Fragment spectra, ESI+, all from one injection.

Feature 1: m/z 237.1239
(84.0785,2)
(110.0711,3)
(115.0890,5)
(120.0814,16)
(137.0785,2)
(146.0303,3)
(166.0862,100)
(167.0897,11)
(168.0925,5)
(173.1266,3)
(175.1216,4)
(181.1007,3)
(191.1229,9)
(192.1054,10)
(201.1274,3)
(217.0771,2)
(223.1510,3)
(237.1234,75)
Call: [M+H]+ of C12H16N2O3; a weak lead is Ala-phe, CC(N)C(=O)NC(Cc1ccccc1)C(=O)O or something close to it. Likely class: Carboxylic acids and derivatives. Retention time: 54 s.
Possible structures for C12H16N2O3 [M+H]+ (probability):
Ala-phe, CC(N)C(=O)NC(Cc1ccccc1)C(=O)O, p=43%
beta-Ala-Phe, NCCC(=O)NC(Cc1ccccc1)C(=O)O, p=11%
none of these, p=46%
Peaks:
237.1234 = C12H17N2O3+ precursor
166.0862 = C9H12NO2+
120.0814 = C8H10N+

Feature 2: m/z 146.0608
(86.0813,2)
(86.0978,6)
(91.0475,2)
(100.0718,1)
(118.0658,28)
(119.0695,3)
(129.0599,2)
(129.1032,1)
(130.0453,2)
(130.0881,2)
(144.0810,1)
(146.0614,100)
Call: Best ion formula, uncertain: C9H8NO+. Likely class: Indoles and derivatives. This scan alone may not settle the call. Retention time: 56 s.
Peaks:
146.0614 = C9H8NO+ precursor
118.0658 = C8H8N+

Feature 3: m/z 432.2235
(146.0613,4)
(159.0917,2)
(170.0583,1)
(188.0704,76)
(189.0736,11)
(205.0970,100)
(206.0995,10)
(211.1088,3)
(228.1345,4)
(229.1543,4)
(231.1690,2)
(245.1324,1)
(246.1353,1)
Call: [M+H]+ of C21H29N5O5; a weak lead is CC(C)CC(NC(=O)C(N)CC(N)=O)C(=O)NC(Cc1c[nH]c2ccccc12)C(=O)O or something close to it. Likely class: Polypeptides. Retention time: 60 s.
Possible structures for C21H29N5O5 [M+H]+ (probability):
CC(C)CC(NC(=O)C(N)CC(N)=O)C(=O)NC(Cc1c[nH]c2ccccc12)C(=O)O, p=23%
CCC(C)C(NC(=O)C(N)CC(N)=O)C(=O)NC(Cc1c[nH]c2ccccc12)C(=O)O, p=7%
none of these, p=70%
Peaks:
228.1345 = C10H18N3O3+
205.0970 = C11H13N2O2+
188.0704 = C11H10NO2+

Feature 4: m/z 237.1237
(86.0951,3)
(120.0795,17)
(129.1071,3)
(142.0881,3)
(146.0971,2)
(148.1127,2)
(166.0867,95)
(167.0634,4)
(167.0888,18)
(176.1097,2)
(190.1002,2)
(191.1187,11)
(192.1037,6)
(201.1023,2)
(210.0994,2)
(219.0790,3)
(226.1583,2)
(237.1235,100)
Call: Likely formula C12H16N2O3 ([M+H]+, ion C12H17N2O3+). Likely class: Carboxylic acids and derivatives. This scan alone may not settle the call. Retention time: 53 s.
Possible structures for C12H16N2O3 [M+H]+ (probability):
Ala-phe, CC(N)C(=O)NC(Cc1ccccc1)C(=O)O, p=21%
beta-Ala-Phe, NCCC(=O)NC(Cc1ccccc1)C(=O)O, p=4%
none of these, p=75%
Peaks:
237.1235 = C12H17N2O3+ precursor
192.1037 = C11H14NO2+
191.1187 = C11H15N2O+
166.0867 = C9H12NO2+
120.0795 = C8H10N+

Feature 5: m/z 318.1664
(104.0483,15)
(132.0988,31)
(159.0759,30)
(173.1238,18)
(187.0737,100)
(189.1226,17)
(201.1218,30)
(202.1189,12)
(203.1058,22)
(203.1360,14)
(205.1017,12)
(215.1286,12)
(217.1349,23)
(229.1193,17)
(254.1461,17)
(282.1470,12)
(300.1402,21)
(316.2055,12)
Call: Best ion formula, uncertain: C13H24N3O6+. This scan alone may not settle the call. Retention time: 69 s.
Possible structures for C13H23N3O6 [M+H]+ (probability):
Glu-Gly-Ile, CCC(C)C(NC(=O)CNC(=O)C(N)CCC(=O)O)C(=O)O, p=9%
Glu-Gly-Leu, CC(C)CC(NC(=O)CNC(=O)C(N)CCC(=O)O)C(=O)O, p=3%
none of these, p=88%
Peaks:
282.1470 = C13H20N3O4+
229.1193 = C10H17N2O4+
215.1286 = C11H19O4+
202.1189 = C8H16N3O3+
201.1218 = C9H17N2O3+
189.1226 = C8H17N2O3+
159.0759 = C6H11N2O3+
104.0483 = C7H6N+

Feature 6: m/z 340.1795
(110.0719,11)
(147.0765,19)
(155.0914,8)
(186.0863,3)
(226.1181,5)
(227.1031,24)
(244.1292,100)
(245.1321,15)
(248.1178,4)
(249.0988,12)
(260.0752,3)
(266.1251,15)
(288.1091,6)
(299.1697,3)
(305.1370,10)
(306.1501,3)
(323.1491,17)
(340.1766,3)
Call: [M+H]+ of C18H21N5O2; a weak lead is Alogliptin, Cn1c(=O)cc(N2CCCC(N)C2)n(Cc2ccccc2C#N)c1=O or something close to it. This scan alone may not settle the call. Retention time: 65 s.
Possible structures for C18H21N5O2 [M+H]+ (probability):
Alogliptin, Cn1c(=O)cc(N2CCCC(N)C2)n(Cc2ccccc2C#N)c1=O, p=31%
none of these, p=69%
Peaks:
340.1766 = C18H22N5O2+ precursor
323.1491 = C18H19N4O2+
305.1370 = C18H17N4O+
155.0914 = C6H11N4O+
110.0719 = C5H8N3+

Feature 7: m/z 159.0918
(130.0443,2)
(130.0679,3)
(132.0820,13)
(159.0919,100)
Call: Best ion formula, uncertain: C10H11N2+. Retention time: 65 s.
Possible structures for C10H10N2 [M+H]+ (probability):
6-methyl-5,7-dihydrocyclopenta[b]pyridine-6-carbonitrile, CC1(C#N)Cc2cccnc2C1, p=37%
5,6,7,8-tetrahydroquinoline-5-carbonitrile, N#CC1CCCc2ncccc21, p=3%
2-(3,3a-dihydrocyclopenta[b]pyrrol-4-yl)propanenitrile, CC(C#N)C1=CC=C2N=CCC21, p=3%
none of these, p=57%
Peaks:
159.0919 = C10H11N2+ precursor
132.0820 = C9H10N+

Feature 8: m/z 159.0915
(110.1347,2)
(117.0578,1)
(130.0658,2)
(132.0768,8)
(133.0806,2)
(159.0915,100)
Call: Ion formula C10H11N2+; adduct and structure open. This scan alone may not settle the call. Retention time: 63 s.

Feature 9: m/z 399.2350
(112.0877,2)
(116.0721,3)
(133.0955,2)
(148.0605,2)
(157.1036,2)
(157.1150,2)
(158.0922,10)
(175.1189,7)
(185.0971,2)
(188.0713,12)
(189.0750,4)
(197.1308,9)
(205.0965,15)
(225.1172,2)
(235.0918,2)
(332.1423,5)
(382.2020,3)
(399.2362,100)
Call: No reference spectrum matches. Formula: undetermined. Small ions: 133.0955 C5H13N2O2+, 116.0721 C5H10NO2+. Retention time: 67 s.

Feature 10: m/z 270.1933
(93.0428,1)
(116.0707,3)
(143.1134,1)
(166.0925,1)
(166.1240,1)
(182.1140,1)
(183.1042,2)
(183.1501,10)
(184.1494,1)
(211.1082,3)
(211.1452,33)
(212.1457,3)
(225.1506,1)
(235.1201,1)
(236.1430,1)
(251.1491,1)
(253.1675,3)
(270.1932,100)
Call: Best ion formula, uncertain: C12H24N5O2+. This scan alone may not settle the call. Retention time: 55 s.
Possible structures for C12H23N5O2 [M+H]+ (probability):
cyclo(L-Leu-Arg), CC(C)CC1NC(=O)C(CCCNC(=N)N)NC1=O, p=24%
CCC(C)C1NC(=O)C(CCCNC(=N)N)NC1=O (in silico), p=3%
none of these, p=73%
Peaks:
270.1932 = C12H24N5O2+ precursor
253.1675 = C12H21N4O2+
211.1452 = C11H19N2O2+
183.1501 = C10H19N2O+
116.0707 = C5H10NO2+

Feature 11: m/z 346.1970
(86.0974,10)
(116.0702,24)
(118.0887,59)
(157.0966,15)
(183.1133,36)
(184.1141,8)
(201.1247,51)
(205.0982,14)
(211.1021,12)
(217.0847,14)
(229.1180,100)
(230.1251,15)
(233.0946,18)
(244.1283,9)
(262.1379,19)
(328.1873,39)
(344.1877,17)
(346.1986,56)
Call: [M+H]+ of C15H27N3O6; a weak lead is Glu-Val-Val, CC(C)C(NC(=O)C(NC(=O)C(N)CCC(=O)O)C(C)C)C(=O)O or something close to it. Retention time: 67 s.
Possible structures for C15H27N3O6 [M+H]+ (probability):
Glu-Val-Val, CC(C)C(NC(=O)C(NC(=O)C(N)CCC(=O)O)C(C)C)C(=O)O, p=36%
none of these, p=64%
Peaks:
346.1986 = C15H28N3O6+ precursor
328.1873 = C15H26N3O5+
262.1379 = C10H20N3O5+
244.1283 = C10H18N3O4+
229.1180 = C10H17N2O4+
217.0847 = C13H13O3+
183.1133 = C9H15N2O2+
157.0966 = C7H13N2O2+
116.0702 = C5H10NO2+
86.0974 = C5H12N+

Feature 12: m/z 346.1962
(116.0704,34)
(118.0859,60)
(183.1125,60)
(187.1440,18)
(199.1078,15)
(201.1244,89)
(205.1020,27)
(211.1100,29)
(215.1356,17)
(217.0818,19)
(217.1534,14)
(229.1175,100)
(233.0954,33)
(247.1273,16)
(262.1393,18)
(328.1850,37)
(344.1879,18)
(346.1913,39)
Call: [M+H]+ of C15H27N3O6; a weak lead is Glu-Val-Val, CC(C)C(NC(=O)C(NC(=O)C(N)CCC(=O)O)C(C)C)C(=O)O or something close to it. Retention time: 68 s.
Possible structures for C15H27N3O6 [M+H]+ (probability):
Glu-Val-Val, CC(C)C(NC(=O)C(NC(=O)C(N)CCC(=O)O)C(C)C)C(=O)O, p=36%
none of these, p=64%
Peaks:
328.1850 = C15H26N3O5+
262.1393 = C10H20N3O5+
247.1273 = C10H19N2O5+
229.1175 = C10H17N2O4+
217.1534 = C10H21N2O3+
217.0818 = C8H13N2O5+
201.1244 = C9H17N2O3+
199.1078 = C9H15N2O3+
187.1440 = C9H19N2O2+
183.1125 = C9H15N2O2+
118.0859 = C5H12NO2+
116.0704 = C5H10NO2+

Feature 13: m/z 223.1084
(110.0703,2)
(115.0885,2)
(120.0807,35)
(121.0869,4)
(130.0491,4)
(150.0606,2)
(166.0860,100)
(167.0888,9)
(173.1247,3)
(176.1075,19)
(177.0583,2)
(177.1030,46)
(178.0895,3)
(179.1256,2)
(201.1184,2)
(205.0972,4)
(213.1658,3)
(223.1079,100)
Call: Likely Glycyl-phenylalanine, NCC(=O)NC(Cc1ccccc1)C(=O)O or a close isomer (C11H14N2O3, [M+H]+). Retention time: 54 s.
Possible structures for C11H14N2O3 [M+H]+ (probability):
Glycyl-phenylalanine, NCC(=O)NC(Cc1ccccc1)C(=O)O, p=89%
none of these, p=11%
Peaks:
223.1079 = C11H15N2O3+ precursor
205.0972 = C11H13N2O2+
177.1030 = C10H13N2O+
166.0860 = C9H12NO2+
130.0491 = C5H8NO3+
120.0807 = C8H10N+

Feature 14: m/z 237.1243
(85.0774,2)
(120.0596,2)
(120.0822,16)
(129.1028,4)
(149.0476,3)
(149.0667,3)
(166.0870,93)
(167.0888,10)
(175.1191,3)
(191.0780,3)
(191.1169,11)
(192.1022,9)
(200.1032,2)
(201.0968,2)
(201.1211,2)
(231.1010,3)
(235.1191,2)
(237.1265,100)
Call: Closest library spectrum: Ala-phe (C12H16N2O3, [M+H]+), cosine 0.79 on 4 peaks; too weak to name it. Tentative formulas, best first: C12H17N2O3+ 0.69. The first would be C12H16N2O3 as [M+H]+. Under C12H17N2O3+: fragments: 192.1022 C11H14NO2+, 191.1169 C11H15N2O+, 166.0870 C9H12NO2+, 129.1028 C6H13N2O+, 120.0822 C8H10N+. Neutral losses: CH3NO to 192.1022. Retention time: 56 s.

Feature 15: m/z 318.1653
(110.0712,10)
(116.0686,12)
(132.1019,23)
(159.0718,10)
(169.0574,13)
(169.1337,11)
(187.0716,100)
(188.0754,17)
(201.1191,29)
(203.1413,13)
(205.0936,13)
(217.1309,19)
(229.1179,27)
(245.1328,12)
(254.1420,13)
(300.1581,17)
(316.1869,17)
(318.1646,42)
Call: Best ion formula, uncertain: C13H24N3O6+. This scan alone may not settle the call. Retention time: 70 s.
Possible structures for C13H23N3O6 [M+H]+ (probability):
Glu-Gly-Ile, CCC(C)C(NC(=O)CNC(=O)C(N)CCC(=O)O)C(=O)O, p=11%
Glu-Gly-Leu, CC(C)CC(NC(=O)CNC(=O)C(N)CCC(=O)O)C(=O)O, p=3%
none of these, p=86%
Peaks:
318.1646 = C13H24N3O6+ precursor
300.1581 = C13H22N3O5+
229.1179 = C10H17N2O4+
187.0716 = C7H11N2O4+
169.1337 = C9H17N2O+
132.1019 = C6H14NO2+
116.0686 = C5H10NO2+
110.0712 = C5H8N3+

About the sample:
Organism or sample type: Staphylococcus hominis
Instrument: maXis
Study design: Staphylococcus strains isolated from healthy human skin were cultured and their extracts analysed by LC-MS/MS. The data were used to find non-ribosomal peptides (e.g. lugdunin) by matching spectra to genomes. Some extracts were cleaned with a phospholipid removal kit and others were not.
Medium: Tryptic Soy Broth
Extract: methanol
Material: bacterial culture supernatant extract
Setting: healthy human skin isolate
Title: Staphylococcus healthy skin isolates
MassIVE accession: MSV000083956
